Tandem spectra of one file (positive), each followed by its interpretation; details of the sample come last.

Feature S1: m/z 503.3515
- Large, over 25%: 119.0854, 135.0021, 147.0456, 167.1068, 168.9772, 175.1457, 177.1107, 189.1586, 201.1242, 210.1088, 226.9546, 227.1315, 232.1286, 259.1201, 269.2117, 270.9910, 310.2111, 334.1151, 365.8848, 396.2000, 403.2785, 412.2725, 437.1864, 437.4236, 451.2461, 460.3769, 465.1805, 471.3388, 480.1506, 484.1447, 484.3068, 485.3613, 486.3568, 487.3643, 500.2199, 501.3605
Best ion formula, uncertain: C32H48NaO3+. This ion alone may not settle the call. Eluted at 536 s.

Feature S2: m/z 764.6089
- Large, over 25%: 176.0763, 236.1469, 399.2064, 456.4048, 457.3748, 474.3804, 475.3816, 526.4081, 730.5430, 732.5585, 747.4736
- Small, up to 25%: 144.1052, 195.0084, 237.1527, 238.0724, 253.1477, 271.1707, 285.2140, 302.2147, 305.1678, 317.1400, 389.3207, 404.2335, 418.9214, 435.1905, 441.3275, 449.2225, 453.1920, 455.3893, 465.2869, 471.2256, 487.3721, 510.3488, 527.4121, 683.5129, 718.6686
Best ion formula, uncertain: C44H84NaO8+. The selected precursor is its M+1 isotope peak. Eluted at 591 s.

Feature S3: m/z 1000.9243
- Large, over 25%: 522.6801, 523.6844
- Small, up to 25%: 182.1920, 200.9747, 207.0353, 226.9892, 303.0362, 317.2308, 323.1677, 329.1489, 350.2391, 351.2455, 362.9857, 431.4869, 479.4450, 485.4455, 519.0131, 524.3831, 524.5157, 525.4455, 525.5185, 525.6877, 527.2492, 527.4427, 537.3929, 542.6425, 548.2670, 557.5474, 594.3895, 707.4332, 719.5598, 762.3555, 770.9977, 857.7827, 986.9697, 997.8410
Best ion formula, uncertain: C64H122NO6+. Some main peaks are unassigned, so the spectrum may be mixed. Eluted at 628 s.

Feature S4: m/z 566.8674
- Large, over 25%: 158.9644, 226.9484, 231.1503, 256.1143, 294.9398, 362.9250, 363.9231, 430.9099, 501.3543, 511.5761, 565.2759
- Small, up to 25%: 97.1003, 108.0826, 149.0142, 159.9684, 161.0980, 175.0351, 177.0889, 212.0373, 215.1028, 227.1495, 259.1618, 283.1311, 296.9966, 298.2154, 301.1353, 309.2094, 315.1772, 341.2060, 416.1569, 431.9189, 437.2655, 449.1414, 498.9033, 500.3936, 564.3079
Reads as inorganic or metal-containing ion. This scan alone may not settle the call. Eluted at 648 s.

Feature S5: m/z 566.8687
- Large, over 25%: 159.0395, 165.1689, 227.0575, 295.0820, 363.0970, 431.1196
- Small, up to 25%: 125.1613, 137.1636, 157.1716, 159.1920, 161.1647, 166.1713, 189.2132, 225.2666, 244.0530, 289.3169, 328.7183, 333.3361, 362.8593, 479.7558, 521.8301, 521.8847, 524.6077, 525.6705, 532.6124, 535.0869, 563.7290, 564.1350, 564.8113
Reads as inorganic or metal-containing ion. This scan alone may not settle the call. Eluted at 668 s.

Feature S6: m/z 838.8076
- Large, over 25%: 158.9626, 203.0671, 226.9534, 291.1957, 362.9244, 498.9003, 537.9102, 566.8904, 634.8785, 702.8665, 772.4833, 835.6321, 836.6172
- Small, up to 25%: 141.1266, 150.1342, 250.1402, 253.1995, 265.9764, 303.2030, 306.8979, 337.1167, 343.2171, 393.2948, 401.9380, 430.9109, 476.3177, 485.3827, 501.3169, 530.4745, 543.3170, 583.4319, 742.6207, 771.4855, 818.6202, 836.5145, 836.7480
Probably not a sample metabolite as such: salt cluster ion, C9H11N2O25Na11K+. This scan alone may not settle the call. Eluted at 686 s.

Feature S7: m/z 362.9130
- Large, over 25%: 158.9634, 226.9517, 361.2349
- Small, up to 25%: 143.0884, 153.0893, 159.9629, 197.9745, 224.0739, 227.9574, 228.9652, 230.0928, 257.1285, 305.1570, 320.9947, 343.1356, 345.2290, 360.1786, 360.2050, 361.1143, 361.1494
Reads as inorganic or metal-containing ion. Eluted at 687 s.

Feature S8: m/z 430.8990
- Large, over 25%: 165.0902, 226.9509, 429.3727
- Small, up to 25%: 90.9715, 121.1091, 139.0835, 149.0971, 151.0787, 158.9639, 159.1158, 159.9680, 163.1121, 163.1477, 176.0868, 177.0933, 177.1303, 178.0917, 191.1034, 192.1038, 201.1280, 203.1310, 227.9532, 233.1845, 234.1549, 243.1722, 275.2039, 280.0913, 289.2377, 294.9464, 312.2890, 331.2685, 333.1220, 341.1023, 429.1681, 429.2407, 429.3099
Reads as inorganic or metal-containing ion. This scan alone may not settle the call. Eluted at 701 s.

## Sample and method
Species: Cyanobacteria
MS platform: maXis
Preparation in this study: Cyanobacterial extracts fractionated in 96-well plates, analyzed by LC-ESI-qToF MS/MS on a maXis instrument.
Method: LC-ESI-qToF MS/MS, maXis
Title: Cyanobacteria
Accession: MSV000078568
